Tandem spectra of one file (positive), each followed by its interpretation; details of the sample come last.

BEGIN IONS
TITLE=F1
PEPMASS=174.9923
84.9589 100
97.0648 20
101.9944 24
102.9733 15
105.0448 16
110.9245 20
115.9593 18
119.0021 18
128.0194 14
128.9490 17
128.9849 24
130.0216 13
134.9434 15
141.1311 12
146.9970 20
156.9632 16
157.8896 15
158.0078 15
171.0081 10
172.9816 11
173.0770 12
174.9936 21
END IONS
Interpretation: Losses from the precursor: CO to 146.9970. No confident formula. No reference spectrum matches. Retention 89 s.

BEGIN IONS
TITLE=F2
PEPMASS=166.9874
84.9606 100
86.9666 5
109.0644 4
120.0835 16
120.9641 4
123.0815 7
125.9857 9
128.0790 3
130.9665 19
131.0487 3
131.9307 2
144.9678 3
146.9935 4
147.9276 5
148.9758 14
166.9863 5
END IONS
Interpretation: Reads as inorganic or metal-containing ion. (p = 0.80). Retention 91 s.

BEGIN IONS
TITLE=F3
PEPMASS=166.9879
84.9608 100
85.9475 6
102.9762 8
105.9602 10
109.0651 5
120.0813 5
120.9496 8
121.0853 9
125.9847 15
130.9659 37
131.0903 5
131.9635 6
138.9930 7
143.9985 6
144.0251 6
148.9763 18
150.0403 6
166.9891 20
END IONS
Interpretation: Reads as inorganic or metal-containing ion. (p = 0.80). Retention 92 s.

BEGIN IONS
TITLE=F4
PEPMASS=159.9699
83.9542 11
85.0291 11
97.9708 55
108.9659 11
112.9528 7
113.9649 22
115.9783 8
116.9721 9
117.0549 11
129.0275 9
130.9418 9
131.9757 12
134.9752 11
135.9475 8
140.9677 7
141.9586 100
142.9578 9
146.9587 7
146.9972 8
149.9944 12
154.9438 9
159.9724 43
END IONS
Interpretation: Best ion formula, uncertain: C4H2NO4S+. Retention 100 s.

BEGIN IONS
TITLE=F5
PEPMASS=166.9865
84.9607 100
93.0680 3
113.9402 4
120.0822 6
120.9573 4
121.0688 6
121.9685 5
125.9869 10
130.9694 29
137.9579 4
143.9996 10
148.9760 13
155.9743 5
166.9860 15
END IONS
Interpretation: Reads as inorganic or metal-containing ion. (p = 0.80). Retention 101 s.

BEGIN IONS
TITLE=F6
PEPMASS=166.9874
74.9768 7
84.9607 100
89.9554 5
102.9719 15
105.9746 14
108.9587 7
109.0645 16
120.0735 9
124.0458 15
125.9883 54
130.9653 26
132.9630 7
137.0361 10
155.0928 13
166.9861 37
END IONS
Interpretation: Reads as inorganic or metal-containing ion. (p = 0.80). Retention 103 s.

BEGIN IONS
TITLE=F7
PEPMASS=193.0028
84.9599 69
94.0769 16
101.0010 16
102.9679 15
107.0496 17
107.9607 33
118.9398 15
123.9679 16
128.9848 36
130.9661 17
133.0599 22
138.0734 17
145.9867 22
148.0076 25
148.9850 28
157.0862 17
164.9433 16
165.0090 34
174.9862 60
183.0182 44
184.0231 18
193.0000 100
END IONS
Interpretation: Losses from the precursor: CO to 165.0090. No confident formula. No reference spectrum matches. Retention 106 s.

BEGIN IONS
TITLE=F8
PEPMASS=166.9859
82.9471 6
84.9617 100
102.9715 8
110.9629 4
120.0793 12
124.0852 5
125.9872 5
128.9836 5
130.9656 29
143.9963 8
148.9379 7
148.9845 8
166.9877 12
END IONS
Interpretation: Reads as inorganic or metal-containing ion. (p = 0.80). Retention 107 s.

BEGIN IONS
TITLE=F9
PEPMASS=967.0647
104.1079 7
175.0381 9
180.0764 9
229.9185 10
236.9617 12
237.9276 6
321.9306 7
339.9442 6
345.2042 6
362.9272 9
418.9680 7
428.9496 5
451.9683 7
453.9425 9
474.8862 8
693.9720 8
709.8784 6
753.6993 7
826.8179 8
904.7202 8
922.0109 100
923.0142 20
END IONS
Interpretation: Losses from the precursor: C2H7N to 922.0109. Small ions: 104.1079 C5H14NO+. No confident formula. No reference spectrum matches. Retention 114 s.

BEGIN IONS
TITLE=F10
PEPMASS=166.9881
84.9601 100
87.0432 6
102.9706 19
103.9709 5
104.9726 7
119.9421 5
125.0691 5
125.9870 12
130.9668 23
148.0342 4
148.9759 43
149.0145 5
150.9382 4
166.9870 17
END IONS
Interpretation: Reads as inorganic or metal-containing ion. (p = 0.80). Retention 115 s.

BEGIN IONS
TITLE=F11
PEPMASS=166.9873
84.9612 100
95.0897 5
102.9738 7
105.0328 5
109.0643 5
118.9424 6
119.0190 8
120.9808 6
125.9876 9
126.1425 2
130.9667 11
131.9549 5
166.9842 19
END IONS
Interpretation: Reads as inorganic or metal-containing ion. (p = 0.65). Retention 117 s.

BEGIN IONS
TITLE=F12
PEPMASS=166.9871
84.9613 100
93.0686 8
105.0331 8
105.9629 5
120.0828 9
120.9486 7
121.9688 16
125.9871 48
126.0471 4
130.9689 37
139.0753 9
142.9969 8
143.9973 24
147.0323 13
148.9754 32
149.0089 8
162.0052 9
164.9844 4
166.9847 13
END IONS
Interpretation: Reads as inorganic or metal-containing ion. (p = 0.80). Retention 118 s.

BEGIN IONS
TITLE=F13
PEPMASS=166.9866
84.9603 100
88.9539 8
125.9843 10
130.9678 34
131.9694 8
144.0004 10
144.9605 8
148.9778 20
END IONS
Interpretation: Reads as inorganic or metal-containing ion. (p = 0.80). Retention 119 s.

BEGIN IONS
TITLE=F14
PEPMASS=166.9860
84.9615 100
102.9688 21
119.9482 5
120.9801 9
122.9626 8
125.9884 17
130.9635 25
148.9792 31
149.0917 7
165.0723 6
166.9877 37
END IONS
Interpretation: Reads as inorganic or metal-containing ion. (p = 0.80). Retention 120 s.

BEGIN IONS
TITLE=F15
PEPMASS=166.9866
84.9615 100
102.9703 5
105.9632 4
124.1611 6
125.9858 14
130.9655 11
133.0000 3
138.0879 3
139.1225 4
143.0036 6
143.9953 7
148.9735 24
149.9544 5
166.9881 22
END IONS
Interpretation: Reads as inorganic or metal-containing ion. (p = 0.80). Retention 121 s.

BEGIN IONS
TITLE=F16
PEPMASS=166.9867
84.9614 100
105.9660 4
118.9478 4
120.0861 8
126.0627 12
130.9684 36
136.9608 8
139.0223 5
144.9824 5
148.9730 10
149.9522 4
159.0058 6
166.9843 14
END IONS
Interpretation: Reads as inorganic or metal-containing ion. (p = 0.80). Retention 123 s.

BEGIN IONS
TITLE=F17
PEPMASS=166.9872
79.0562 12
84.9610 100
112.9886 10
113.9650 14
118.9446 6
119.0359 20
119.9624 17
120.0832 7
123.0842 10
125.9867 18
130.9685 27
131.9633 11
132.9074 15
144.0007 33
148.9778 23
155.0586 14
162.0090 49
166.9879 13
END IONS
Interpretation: Reads as inorganic or metal-containing ion. (p = 0.80). Retention 127 s.

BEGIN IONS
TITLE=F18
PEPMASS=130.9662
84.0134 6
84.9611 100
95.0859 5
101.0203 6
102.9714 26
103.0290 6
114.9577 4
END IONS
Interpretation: Reads as inorganic or metal-containing ion. A better scan would help confirm this. (p = 0.71). Retention 129 s.

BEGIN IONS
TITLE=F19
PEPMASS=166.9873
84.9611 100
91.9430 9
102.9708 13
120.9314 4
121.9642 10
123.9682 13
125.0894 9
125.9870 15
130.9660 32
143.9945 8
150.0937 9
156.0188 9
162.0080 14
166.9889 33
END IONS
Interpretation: Reads as inorganic or metal-containing ion. (p = 0.80). Retention 129 s.

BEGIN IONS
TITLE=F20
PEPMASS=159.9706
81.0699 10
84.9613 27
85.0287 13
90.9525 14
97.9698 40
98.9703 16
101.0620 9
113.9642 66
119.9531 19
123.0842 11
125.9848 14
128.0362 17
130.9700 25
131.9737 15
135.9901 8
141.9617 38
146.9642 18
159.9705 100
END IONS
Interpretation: Reads as inorganic or metal-containing ion. (p = 0.65). Retention 133 s.

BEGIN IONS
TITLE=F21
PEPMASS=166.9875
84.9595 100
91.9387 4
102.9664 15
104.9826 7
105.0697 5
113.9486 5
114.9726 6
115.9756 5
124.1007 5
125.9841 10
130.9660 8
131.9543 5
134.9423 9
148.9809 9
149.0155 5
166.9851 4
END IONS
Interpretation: Reads as inorganic or metal-containing ion. (p = 0.80). Retention 134 s.

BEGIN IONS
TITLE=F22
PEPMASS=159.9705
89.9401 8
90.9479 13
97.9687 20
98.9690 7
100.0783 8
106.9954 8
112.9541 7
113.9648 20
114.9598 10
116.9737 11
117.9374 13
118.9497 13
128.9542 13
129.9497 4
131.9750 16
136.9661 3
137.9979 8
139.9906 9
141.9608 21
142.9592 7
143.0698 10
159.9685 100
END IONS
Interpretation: Reads as inorganic or metal-containing ion. (p = 0.65). Retention 135 s.

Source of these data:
Sample origin: Mus musculus
MS platform: maXis 4G
Sample metadata: dose: undiluted; material: portal vein blood plasma; extract: methanol; setting: specific-pathogen-free
Project: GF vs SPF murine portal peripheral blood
Keywords: blood, mouse, bile acids, portal, peripheral, SPF
